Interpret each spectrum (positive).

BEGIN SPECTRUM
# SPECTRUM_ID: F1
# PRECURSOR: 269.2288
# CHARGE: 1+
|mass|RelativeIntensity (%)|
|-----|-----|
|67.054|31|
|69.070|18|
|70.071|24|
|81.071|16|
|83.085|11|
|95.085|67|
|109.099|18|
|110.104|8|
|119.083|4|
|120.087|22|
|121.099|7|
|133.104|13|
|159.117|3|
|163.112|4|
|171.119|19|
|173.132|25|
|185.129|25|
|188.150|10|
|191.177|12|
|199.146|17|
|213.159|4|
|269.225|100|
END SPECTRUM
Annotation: Composition C20H29+; not identified further. Elutes at 525 s.

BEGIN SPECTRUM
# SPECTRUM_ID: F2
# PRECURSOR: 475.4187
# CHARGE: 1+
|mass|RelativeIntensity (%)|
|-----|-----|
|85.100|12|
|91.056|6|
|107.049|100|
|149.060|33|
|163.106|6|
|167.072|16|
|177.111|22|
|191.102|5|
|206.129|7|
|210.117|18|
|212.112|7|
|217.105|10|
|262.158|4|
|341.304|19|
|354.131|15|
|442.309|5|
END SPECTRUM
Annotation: Best ion formula, uncertain: C31H55O3+. Elutes at 528 s.
Structure candidates for C31H54O3 [M+H]+, most likely first: octadecyl 3-(3-tert-butyl-4-hydroxyphenyl)propanoate, CCCCCCCCCCCCCCCCCCOC(=O)CCc1ccc(O)c(C(C)(C)C)c1, p=0.17; CCCCCCCCCCCCCCCCCCCCCCOC(=O)CCc1ccc(O)cc1 (in silico), p=0.08; CCCCCCCCCCCCCCCCCCCCCC(=O)OCCCc1ccc(O)cc1, p=0.06; octadecyl 3-(3-butan-2-yl-4-hydroxyphenyl)propanoate, CCCCCCCCCCCCCCCCCCOC(=O)CCc1ccc(O)c(C(C)CC)c1, p=0.05; other, p=0.64
Fragment ions: 85.100: C6H13+; 107.049: C7H7O+; 149.060: C9H9O2+; 341.304: C21H41O3+

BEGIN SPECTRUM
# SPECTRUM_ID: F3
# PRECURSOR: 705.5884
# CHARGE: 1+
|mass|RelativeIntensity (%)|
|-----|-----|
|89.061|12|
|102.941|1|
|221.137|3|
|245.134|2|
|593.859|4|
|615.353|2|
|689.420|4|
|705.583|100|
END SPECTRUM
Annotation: Best ion formula, uncertain: C42H82NaO4S+. This ion alone may not settle the call. Elutes at 544 s.

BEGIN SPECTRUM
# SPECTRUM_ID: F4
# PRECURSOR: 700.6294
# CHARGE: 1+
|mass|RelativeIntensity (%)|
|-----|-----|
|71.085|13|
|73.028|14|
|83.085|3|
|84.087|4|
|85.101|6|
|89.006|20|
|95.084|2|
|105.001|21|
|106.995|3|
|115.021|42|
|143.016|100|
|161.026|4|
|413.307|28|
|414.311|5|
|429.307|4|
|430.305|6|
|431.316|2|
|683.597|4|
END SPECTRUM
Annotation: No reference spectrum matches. No confident formula. By mass alone: 85.101 C6H13+, 73.028 C3H5O2+, 71.085 C5H11+. Elutes at 551 s.

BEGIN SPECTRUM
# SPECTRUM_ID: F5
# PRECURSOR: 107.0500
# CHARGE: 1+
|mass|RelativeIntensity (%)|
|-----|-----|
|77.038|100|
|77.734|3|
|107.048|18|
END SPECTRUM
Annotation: Best ion formula, uncertain: C7H7O+. May be an in-source fragment. Elutes at 558 s.
Fragment ions: 77.038: C6H5+ (CH2O lost); 107.048: C7H7O+ precursor

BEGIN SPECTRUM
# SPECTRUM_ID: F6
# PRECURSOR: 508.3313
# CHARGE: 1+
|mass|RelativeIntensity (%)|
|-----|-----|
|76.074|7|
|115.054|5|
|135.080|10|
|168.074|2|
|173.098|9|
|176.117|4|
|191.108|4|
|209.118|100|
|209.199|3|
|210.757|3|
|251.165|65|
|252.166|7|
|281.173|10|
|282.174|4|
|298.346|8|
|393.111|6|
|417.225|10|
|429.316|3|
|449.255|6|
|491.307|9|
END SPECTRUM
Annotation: Composition C28H46NO7+; not identified further. Class: Benzene and substituted derivatives. This scan alone may not settle the call. Elutes at 561 s.
Fragment ions: 115.054: C9H7+; 135.080: C9H11O+; 209.118: C12H17O3+; 251.165: C18H21N+•; 281.173: C16H25O4+

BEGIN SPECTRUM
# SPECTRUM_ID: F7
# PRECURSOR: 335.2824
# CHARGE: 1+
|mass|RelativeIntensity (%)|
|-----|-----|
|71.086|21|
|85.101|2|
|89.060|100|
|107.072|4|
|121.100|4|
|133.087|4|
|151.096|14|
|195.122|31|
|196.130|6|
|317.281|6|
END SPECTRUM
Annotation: Tentatively 2-[2-[2-(2-decoxyethoxy)ethoxy]ethoxy]ethanol, CCCCCCCCCCOCCOCCOCCOCCO or a related isomer (C18H38O5, [M+H]+). Class: Organooxygen compounds. Elutes at 569 s.
Structure candidates for C18H38O5 [M+H]+, most likely first: 2-[2-[2-(2-decoxyethoxy)ethoxy]ethoxy]ethanol, CCCCCCCCCCOCCOCCOCCOCCO, p=0.39; other, p=0.61
Fragment ions: 71.086: C5H11+; 121.100: C9H13+; 151.096: C6H15O4+; 195.122: C8H19O5+

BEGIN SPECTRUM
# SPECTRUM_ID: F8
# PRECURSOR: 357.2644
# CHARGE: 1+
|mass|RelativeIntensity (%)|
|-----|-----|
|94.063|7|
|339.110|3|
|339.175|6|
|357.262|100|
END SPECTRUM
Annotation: Composition C18H38NaO5+; not identified further. This ion alone may not settle the call. Elutes at 589 s.

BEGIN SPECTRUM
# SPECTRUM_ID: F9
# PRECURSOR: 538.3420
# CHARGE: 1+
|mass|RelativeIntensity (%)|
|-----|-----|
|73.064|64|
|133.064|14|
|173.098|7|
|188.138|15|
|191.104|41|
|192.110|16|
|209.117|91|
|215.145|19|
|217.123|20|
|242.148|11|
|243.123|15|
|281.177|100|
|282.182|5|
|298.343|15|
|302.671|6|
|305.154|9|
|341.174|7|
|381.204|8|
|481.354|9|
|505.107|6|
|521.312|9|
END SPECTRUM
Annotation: Composition C29H48NO8+; not identified further. Class: Benzene and substituted derivatives. This scan alone may not settle the call. Elutes at 593 s.
Fragment ions: 73.064: C4H9O+; 133.064: C9H9O+; 209.117: C12H17O3+; 243.123: C12H19O5+; 281.177: C19H23NO+•

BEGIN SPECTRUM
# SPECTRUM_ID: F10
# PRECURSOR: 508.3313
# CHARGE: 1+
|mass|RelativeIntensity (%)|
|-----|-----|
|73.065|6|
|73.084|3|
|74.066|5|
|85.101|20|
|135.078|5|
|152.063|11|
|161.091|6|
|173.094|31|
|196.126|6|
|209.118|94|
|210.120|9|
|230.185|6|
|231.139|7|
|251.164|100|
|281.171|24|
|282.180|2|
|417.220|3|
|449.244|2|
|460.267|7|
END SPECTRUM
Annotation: C28H46NO7+; most likely C28H42O7 as [M+NH4]+. No structure assigned. Class: Benzene and substituted derivatives. This scan alone may not settle the call. Elutes at 598 s.
Structure candidates for C28H42O7 [M+NH4]+, most likely first: COCC(C)OCC(O)COc1ccc(C(C)(C)c2ccc(OCC(O)COC(C)C)cc2)cc1 (in silico), p=0.14; other, p=0.86
Fragment ions: 73.065: C4H9O+; 85.101: C6H13+; 209.118: C12H17O3+; 251.164: C15H23O3+

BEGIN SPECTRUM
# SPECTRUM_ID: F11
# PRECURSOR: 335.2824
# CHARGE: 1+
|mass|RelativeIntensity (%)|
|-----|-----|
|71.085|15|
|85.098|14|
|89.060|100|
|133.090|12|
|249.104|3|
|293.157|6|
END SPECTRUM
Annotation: Tentatively 2-[2-[2-(2-decoxyethoxy)ethoxy]ethoxy]ethanol, CCCCCCCCCCOCCOCCOCCOCCO or a related isomer (C18H38O5, [M+H]+). Class: Organooxygen compounds. Elutes at 601 s.
Structure candidates for C18H38O5 [M+H]+, most likely first: 2-[2-[2-(2-decoxyethoxy)ethoxy]ethoxy]ethanol, CCCCCCCCCCOCCOCCOCCOCCO, p=0.39; other, p=0.61
Fragment ions: 71.085: C5H11+

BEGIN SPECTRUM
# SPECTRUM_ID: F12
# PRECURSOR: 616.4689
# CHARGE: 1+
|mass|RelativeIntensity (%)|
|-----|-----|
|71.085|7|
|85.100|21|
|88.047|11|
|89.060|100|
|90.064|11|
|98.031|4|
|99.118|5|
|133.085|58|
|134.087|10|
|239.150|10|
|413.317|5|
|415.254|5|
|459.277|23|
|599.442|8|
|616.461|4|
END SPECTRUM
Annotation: Tentatively CCCCCCCCCCOCCOCCOCCOCCOCCOCCOCCOCCOCCOCCO or a related isomer (C30H62O11, [M+NH4]+). Elutes at 622 s.
Structure candidates for C30H62O11 [M+NH4]+, most likely first: CCCCCCCCCCOCCOCCOCCOCCOCCOCCOCCOCCOCCOCCO, p=0.42; other, p=0.58
Fragment ions: 71.085: C5H11+; 85.100: C6H13+; 89.060: C4H9O2+; 133.085: C6H13O3+; 616.461: C30H66NO11+ precursor

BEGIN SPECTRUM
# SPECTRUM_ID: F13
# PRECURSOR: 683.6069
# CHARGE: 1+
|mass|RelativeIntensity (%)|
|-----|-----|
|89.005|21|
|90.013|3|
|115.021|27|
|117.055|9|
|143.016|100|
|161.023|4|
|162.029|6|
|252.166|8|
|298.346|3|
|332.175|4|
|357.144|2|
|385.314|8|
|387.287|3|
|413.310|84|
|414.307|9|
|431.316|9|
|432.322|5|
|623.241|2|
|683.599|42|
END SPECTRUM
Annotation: Tentatively octadecyl 3-(3-octadecoxy-3-oxopropyl)sulfanylpropanoate, CCCCCCCCCCCCCCCCCCOC(=O)CCSCCC(=O)OCCCCCCCCCCCCCCCCCC or a related isomer (C42H82O4S, [M+H]+). Elutes at 623 s.
Structure candidates for C42H82O4S [M+H]+, most likely first: octadecyl 3-(3-octadecoxy-3-oxopropyl)sulfanylpropanoate, CCCCCCCCCCCCCCCCCCOC(=O)CCSCCC(=O)OCCCCCCCCCCCCCCCCCC, p=0.61; other, p=0.39
Fragment ions: 89.005: C3H5OS+; 115.021: C5H7OS+; 117.055: C5H9O3+; 143.016: C6H7O2S+; 385.314: C23H45O2S+; 683.599: C42H83O4S+ precursor

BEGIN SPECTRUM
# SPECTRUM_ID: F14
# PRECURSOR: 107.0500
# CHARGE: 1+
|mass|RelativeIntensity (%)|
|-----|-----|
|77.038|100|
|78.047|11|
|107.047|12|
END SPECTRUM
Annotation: Composition C7H7O+; not identified further. This scan alone may not settle the call. Elutes at 626 s.
Fragment ions: 77.038: C6H5+ (CH2O lost)

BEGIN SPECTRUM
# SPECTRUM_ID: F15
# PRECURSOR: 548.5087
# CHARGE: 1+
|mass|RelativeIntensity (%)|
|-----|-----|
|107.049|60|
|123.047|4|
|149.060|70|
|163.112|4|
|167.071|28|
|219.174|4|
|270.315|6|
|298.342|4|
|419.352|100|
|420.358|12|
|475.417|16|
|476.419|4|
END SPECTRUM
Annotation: [M+NH4]+ of C35H62O3; probably Irganox 1076, CCCCCCCCCCCCCCCCCCOC(=O)CCc1cc(C(C)(C)C)c(O)c(C(C)(C)C)c1 or a near isomer. Class: Fatty Acyls. Elutes at 636 s.
Structure candidates for C35H62O3 [M+NH4]+, most likely first: Irganox 1076, CCCCCCCCCCCCCCCCCCOC(=O)CCc1cc(C(C)(C)C)c(O)c(C(C)(C)C)c1, p=0.72; octadecyl 3-(2,3-ditert-butyl-4-hydroxyphenyl)propanoate, CCCCCCCCCCCCCCCCCCOC(=O)CCc1ccc(O)c(C(C)(C)C)c1C(C)(C)C, p=0.05; other, p=0.23
Fragment ions: 107.049: C7H7O+; 149.060: C9H9O2+; 167.071: C9H11O3+; 219.174: C15H23O+; 270.315: C18H40N+; 419.352: C27H47O3+

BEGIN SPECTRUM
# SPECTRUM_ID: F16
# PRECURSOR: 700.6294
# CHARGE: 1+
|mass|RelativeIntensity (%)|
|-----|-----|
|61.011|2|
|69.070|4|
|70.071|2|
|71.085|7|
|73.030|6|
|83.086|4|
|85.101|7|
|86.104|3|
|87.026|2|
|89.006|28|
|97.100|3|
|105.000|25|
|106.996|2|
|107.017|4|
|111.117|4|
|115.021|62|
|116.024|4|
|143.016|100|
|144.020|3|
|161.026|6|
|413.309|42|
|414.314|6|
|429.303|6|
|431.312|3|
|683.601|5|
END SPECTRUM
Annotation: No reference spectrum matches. No confident formula. By mass alone: 85.101 C6H13+, 71.085 C5H11+. Elutes at 647 s.

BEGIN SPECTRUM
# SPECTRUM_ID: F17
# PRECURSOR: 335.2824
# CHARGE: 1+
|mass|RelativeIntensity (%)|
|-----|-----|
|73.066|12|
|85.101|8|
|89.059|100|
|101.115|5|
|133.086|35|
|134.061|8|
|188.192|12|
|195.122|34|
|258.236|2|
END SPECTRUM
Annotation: Best ion formula, uncertain: C18H39O5+. This ion alone may not settle the call. Elutes at 648 s.
Fragment ions: 85.101: C6H13+; 195.122: C8H19O5+

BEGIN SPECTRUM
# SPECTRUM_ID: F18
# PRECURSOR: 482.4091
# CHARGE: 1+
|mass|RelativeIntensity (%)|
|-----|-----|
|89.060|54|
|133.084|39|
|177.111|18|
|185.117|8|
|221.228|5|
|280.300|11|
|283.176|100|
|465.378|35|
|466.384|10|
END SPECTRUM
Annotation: C25H56NO7+; most likely C25H52O7 as [M+NH4]+. No structure assigned. Elutes at 656 s.

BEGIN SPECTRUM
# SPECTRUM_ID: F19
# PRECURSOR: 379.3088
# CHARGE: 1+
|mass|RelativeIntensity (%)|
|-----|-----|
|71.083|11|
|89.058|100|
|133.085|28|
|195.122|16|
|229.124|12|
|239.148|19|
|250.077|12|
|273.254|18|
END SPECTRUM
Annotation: Composition C20H43O6+; not identified further. This ion alone may not settle the call. Some main peaks are unassigned, so the spectrum may be mixed. Elutes at 701 s.

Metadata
Instrument: 6560 Q-TOF LC/MS
Study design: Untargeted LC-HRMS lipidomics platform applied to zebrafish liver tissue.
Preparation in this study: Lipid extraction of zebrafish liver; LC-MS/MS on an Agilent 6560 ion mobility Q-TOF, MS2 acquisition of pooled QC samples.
Run type: pooled QC
Study: Lipidomics of zebrafish liver tissues
